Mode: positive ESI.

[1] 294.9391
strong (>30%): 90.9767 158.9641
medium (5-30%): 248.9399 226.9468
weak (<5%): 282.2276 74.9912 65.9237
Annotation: Likely inorganic or metal-containing ion. RT = 15 s

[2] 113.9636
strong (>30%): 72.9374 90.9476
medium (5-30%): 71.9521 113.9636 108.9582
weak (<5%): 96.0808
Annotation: Reads as iron adduct ion (FeC2H4NO+). RT = 221 s

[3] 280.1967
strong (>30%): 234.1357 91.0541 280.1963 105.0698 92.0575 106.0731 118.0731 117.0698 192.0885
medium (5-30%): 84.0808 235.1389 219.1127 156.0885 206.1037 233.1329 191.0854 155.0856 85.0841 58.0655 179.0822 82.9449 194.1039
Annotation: Ion formula probably C20H24N+. The selected precursor is its M+2 isotope peak. RT = 265 s

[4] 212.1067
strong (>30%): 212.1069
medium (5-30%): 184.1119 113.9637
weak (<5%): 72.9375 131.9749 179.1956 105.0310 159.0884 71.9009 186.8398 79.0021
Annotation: Ion formula probably C14H14NO+. RT = 320 s.
Annotated peaks: 184.1119 C13H14N+ (loss of CO); 212.1069 C14H14NO+ (precursor)

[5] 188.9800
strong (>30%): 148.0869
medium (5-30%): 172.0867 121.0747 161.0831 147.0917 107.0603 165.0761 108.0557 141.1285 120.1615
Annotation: Unassigned. RT = 702 s

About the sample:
Mass spectrometer: Q Exactive
Study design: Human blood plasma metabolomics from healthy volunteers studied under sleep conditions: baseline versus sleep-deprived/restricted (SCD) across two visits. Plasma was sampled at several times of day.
Material: six sulfa drug standard mix
Method: C18 positive mode Q Exactive
Extract: methanol-water (1:1)
Run type: standard
Project: ONR Primary - Human-Plasma
Repository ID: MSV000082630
